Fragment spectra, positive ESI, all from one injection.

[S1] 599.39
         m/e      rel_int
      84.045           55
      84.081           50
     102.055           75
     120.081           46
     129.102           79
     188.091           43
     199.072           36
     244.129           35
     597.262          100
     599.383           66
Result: By mass alone: 129.102 C6H13N2O+, 120.081 C8H10N+, 102.055 C4H8NO2+, 84.081 C5H10N+, 84.045 C4H6NO+. No formula scored well. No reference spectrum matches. Eluted at 404 s.

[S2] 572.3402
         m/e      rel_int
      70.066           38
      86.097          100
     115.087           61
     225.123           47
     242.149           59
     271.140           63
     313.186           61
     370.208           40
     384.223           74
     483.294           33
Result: By mass alone: 115.087 C5H11N2O+, 86.097 C5H12N+, 70.066 C4H8N+. No formula scored well. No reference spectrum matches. Eluted at 400 s.

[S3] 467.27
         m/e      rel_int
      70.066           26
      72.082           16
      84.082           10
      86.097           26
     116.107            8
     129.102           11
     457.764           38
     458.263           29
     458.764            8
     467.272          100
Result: By mass alone: 129.102 C6H13N2O+, 116.107 C6H14NO+, 86.097 C5H12N+, 84.082 C5H10N+, 70.066 C4H8N+. No formula scored well. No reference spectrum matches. Eluted at 403 s.

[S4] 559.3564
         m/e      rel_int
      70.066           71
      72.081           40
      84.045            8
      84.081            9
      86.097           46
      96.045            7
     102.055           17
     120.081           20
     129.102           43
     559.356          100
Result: By mass alone: 129.102 C6H13N2O+, 120.081 C8H10N+, 102.055 C4H8NO2+, 96.045 C5H6NO+, 86.097 C5H12N+, 84.081 C5H10N+, 84.045 C4H6NO+, 72.081 C4H10N+, 70.066 C4H8N+. No formula scored well. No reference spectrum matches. Eluted at 392 s.

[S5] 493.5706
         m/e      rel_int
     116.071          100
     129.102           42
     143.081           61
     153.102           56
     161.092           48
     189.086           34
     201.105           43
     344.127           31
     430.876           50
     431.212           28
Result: By mass alone: 161.092 C6H13N2O3+, 129.102 C6H13N2O+, 116.071 C5H10NO2+. No formula scored well. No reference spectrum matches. Eluted at 404 s.

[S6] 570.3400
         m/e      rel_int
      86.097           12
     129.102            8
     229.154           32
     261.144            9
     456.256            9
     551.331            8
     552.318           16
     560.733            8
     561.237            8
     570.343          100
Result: By mass alone: 129.102 C6H13N2O+, 86.097 C5H12N+. No formula scored well. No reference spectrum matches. Eluted at 403 s.

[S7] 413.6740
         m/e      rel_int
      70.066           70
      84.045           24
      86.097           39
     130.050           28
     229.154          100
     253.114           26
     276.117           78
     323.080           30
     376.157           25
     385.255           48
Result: By mass alone: 130.050 C5H8NO3+, 86.097 C5H12N+, 84.045 C4H6NO+, 70.066 C4H8N+. No formula scored well. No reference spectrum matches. Eluted at 390 s.

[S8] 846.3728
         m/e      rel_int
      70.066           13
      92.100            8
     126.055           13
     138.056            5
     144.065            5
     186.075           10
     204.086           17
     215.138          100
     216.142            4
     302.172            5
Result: By mass alone: 126.055 C6H8NO2+, 70.066 C4H8N+. No formula scored well. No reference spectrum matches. Eluted at 397 s.

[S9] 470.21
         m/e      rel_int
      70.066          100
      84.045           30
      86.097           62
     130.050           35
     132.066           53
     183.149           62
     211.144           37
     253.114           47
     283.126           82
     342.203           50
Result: By mass alone: 132.066 C5H10NO3+, 130.050 C5H8NO3+, 86.097 C5H12N+, 84.045 C4H6NO+, 70.066 C4H8N+. No formula scored well. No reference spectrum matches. Eluted at 388 s.

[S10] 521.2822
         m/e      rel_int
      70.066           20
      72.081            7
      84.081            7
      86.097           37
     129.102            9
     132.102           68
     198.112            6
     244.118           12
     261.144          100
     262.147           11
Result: The ion at 261.144 would be the monomer if this is a proton-bound dimer. By mass alone: 132.102 C6H14NO2+, 86.097 C5H12N+, 84.081 C5H10N+, 72.081 C4H10N+, 70.066 C4H8N+. No formula scored well. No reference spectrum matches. Eluted at 396 s.

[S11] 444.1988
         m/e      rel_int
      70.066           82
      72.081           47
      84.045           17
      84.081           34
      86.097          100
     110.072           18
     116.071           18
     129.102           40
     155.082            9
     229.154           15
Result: By mass alone: 155.082 C7H11N2O2+, 129.102 C6H13N2O+, 116.071 C5H10NO2+, 110.072 C5H8N3+, 86.097 C5H12N+, 84.081 C5H10N+, 84.045 C4H6NO+, 72.081 C4H10N+, 70.066 C4H8N+. No formula scored well. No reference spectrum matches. Eluted at 400 s.

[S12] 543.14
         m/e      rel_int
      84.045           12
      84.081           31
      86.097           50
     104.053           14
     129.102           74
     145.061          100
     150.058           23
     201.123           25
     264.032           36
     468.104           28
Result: By mass alone: 129.102 C6H13N2O+, 86.097 C5H12N+, 84.081 C5H10N+, 84.045 C4H6NO+. No formula scored well. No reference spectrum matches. Eluted at 390 s.

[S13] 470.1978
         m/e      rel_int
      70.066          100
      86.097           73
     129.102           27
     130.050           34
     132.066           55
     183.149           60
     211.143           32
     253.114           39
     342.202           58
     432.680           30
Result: By mass alone: 132.066 C5H10NO3+, 130.050 C5H8NO3+, 129.102 C6H13N2O+, 86.097 C5H12N+, 70.066 C4H8N+. No formula scored well. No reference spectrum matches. Eluted at 401 s.

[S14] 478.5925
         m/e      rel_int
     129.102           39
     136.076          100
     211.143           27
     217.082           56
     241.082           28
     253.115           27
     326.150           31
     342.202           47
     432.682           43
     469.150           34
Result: By mass alone: 136.076 C8H10NO+, 129.102 C6H13N2O+. No formula scored well. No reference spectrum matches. Eluted at 391 s.

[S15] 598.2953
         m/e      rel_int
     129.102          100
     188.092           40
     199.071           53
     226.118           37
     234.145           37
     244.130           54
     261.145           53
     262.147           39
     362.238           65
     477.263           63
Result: By mass alone: 129.102 C6H13N2O+. No formula scored well. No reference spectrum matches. Eluted at 404 s.

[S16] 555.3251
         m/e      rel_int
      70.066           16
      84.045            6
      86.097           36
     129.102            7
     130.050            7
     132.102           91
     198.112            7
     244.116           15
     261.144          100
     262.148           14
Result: By mass alone: 132.102 C6H14NO2+, 130.050 C5H8NO3+, 129.102 C6H13N2O+, 86.097 C5H12N+, 84.045 C4H6NO+, 70.066 C4H8N+. No formula scored well. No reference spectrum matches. Eluted at 404 s.

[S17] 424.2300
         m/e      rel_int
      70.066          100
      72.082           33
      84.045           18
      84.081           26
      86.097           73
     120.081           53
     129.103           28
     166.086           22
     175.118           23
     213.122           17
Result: By mass alone: 129.103 C6H13N2O+, 120.081 C8H10N+, 86.097 C5H12N+, 84.081 C5H10N+, 84.045 C4H6NO+, 72.082 C4H10N+, 70.066 C4H8N+. No formula scored well. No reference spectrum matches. Eluted at 404 s.

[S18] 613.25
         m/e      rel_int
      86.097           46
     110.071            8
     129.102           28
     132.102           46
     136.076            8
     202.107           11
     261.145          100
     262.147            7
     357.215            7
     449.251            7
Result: By mass alone: 136.076 C8H10NO+, 132.102 C6H14NO2+, 110.071 C5H8N3+, 86.097 C5H12N+. No formula scored well. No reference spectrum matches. Eluted at 398 s.

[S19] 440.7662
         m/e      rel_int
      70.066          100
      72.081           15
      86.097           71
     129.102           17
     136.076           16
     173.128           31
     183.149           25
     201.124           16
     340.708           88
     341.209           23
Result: By mass alone: 136.076 C8H10NO+, 129.102 C6H13N2O+, 86.097 C5H12N+, 72.081 C4H10N+, 70.066 C4H8N+. No formula scored well. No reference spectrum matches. Eluted at 400 s.

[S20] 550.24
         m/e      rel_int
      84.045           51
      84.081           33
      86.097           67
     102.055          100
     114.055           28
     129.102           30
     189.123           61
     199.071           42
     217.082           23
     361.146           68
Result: By mass alone: 129.102 C6H13N2O+, 114.055 C5H8NO2+, 102.055 C4H8NO2+, 86.097 C5H12N+, 84.081 C5H10N+, 84.045 C4H6NO+. No formula scored well. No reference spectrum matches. Eluted at 398 s.

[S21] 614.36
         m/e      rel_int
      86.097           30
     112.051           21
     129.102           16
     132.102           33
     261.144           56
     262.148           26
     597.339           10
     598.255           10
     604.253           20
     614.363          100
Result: By mass alone: 132.102 C6H14NO2+, 129.102 C6H13N2O+, 112.051 C4H6N3O+, 86.097 C5H12N+. No formula scored well. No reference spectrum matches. Eluted at 396 s.

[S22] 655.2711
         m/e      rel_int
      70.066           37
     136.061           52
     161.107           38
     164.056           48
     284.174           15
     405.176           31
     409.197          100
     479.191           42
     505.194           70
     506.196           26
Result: By mass alone: 70.066 C4H8N+. No formula scored well. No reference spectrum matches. Eluted at 400 s.

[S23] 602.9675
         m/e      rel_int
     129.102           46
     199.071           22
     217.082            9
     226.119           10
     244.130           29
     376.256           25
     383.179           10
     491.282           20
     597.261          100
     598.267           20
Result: By mass alone: 129.102 C6H13N2O+. No formula scored well. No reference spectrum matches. Eluted at 402 s.

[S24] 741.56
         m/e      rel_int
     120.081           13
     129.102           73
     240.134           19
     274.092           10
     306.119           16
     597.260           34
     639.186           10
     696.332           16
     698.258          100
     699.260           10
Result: By mass alone: 129.102 C6H13N2O+, 120.081 C8H10N+. No formula scored well. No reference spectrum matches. Eluted at 393 s.

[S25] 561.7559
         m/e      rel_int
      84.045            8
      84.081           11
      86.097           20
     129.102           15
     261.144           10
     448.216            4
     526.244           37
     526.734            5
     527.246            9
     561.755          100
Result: By mass alone: 129.102 C6H13N2O+, 86.097 C5H12N+, 84.081 C5H10N+, 84.045 C4H6NO+. No formula scored well. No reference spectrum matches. Eluted at 402 s.

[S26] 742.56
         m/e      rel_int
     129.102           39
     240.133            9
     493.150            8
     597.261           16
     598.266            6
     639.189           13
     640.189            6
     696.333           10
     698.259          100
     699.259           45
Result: By mass alone: 129.102 C6H13N2O+. No formula scored well. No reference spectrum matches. Eluted at 392 s.

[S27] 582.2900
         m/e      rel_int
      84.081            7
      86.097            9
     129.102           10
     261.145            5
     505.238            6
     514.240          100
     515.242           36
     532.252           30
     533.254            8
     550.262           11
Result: By mass alone: 86.097 C5H12N+, 84.081 C5H10N+. No formula scored well. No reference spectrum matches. Eluted at 395 s.

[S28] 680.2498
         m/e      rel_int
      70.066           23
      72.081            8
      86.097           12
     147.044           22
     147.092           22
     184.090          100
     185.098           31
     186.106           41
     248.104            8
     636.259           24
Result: By mass alone: 147.092 C9H11N2+, 86.097 C5H12N+, 72.081 C4H10N+, 70.066 C4H8N+. No formula scored well. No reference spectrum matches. Eluted at 400 s.

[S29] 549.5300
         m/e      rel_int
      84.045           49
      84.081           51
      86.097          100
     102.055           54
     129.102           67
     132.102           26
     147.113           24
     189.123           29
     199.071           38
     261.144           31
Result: By mass alone: 147.113 C6H15N2O2+, 102.055 C4H8NO2+, 86.097 C5H12N+, 84.081 C5H10N+, 84.045 C4H6NO+. No formula scored well. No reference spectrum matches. Eluted at 396 s.

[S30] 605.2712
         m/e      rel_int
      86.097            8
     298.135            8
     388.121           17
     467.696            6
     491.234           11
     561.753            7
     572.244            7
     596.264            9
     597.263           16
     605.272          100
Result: By mass alone: 86.097 C5H12N+. No formula scored well. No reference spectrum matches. Eluted at 393 s.

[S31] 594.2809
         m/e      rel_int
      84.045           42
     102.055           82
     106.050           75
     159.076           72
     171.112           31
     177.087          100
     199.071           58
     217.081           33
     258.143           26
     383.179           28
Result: By mass alone: 106.050 C3H8NO3+, 102.055 C4H8NO2+, 84.045 C4H6NO+. No formula scored well. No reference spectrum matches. Eluted at 393 s.

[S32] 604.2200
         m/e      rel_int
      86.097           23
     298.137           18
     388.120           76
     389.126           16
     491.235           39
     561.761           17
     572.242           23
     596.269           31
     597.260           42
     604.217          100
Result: By mass alone: 86.097 C5H12N+. No formula scored well. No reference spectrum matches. Eluted at 393 s.

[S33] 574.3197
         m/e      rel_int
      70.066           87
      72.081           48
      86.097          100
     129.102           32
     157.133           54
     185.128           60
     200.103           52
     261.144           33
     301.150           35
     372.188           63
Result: By mass alone: 129.102 C6H13N2O+, 86.097 C5H12N+, 72.081 C4H10N+, 70.066 C4H8N+. No formula scored well. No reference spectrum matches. Eluted at 404 s.

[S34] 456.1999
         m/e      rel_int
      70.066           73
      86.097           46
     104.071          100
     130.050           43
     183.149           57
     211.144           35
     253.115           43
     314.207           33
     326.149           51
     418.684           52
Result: By mass alone: 130.050 C5H8NO3+, 104.071 C4H10NO2+, 86.097 C5H12N+, 70.066 C4H8N+. No formula scored well. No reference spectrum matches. Eluted at 401 s.

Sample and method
Source: Theonella swinhoei
Acquired on: Q Exactive
Preparation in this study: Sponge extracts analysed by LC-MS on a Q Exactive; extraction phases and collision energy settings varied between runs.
Material: sponge tissue
Project: Theonella swinhoei (white chemotype)
